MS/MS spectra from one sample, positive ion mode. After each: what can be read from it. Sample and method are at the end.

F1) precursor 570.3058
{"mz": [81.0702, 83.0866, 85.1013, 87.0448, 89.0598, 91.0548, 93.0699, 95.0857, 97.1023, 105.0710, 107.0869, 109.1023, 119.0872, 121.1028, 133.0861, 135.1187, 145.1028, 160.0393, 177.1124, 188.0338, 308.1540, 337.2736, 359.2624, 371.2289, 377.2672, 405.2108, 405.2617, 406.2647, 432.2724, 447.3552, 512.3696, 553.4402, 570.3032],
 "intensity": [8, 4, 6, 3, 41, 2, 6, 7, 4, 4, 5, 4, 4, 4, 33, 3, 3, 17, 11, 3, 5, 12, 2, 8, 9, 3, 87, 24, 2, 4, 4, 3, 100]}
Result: Fragments with one fitting formula: 133.0861 C6H13O3+, 95.0857 C7H11+, 93.0699 C7H9+, 89.0598 C4H9O2+, 85.1013 C6H13+, 81.0702 C6H9+. Often a marker: 133.0861 (polyethylene glycol unit), 89.0598 (polyethylene glycol unit); isomers are possible. No formula scored well. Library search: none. Retention 333 s.

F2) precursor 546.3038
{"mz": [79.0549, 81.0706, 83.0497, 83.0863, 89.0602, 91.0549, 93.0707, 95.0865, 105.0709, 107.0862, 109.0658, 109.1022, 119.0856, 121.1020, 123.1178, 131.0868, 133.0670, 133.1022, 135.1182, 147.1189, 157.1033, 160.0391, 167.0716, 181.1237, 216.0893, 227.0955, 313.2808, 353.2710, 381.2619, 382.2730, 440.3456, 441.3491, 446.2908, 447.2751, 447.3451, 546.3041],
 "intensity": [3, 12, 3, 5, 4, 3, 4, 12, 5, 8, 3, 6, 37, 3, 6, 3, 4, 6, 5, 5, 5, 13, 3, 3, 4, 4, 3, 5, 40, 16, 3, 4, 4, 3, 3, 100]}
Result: Tentative composition C28H45NNaO8+. This ion alone may not settle the call. Retention 341 s.
Peaks: 546.3041 = precursor | 447.2751 = C26H39O6+ loss of C2H6NNaO2 | 446.2908 = C26H40NO5+ | 381.2619 = C20H38NaO5+ | 353.2710 = C24H35NO+• | 160.0391 = C9H6NO2+ | 133.1022 = C10H13+ | 123.1178 = C9H15+ | 121.1020 = C9H13+ | 119.0856 = C9H11+ | 109.1022 = C8H13+ | 109.0658 = C7H9O+ | 107.0862 = C8H11+ | 105.0709 = C8H9+ | 95.0865 = C7H11+ | 93.0707 = C7H9+ | 91.0549 = C7H7+ | 83.0863 = C6H11+ | 83.0497 = C5H7O+ | 81.0706 = C6H9+ | 79.0549 = C6H7+

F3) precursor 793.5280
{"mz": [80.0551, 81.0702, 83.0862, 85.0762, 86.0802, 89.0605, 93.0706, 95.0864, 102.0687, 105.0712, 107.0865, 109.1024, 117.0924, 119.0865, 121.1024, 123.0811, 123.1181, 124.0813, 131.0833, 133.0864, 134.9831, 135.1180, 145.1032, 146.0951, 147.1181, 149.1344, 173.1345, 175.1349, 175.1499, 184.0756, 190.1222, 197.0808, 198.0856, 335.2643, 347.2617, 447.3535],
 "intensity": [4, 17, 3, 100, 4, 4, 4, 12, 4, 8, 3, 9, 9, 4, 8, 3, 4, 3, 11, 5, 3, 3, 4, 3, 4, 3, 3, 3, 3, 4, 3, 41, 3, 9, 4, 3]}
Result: Fragments with one fitting formula: 85.0762 C4H9N2+, 81.0702 C6H9+. No formula scored well. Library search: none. Retention 357 s.

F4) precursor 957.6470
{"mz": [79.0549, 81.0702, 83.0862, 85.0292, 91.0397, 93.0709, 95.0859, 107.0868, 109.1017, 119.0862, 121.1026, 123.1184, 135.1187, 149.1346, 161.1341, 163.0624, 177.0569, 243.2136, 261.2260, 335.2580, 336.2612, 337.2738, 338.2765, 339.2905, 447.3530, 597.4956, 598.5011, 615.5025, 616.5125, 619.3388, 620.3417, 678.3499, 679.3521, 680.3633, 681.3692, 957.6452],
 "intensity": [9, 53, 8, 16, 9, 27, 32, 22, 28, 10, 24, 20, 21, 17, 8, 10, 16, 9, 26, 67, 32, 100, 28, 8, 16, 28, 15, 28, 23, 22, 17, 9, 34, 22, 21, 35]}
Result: Fragments with one fitting formula: 119.0862 C9H11+, 109.1017 C8H13+, 95.0859 C7H11+, 91.0397 C3H7O3+, 85.0292 C4H5O2+, 83.0862 C6H11+, 81.0702 C6H9+, 79.0549 C6H7+. No formula scored well. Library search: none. Retention 377 s.

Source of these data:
Source: Zea mays
Instrument: Q-Exactive
Preparation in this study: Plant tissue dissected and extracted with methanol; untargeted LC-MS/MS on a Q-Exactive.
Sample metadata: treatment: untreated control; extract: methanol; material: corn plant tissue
Data set: Corn-Bacillus Interaction V
MassIVE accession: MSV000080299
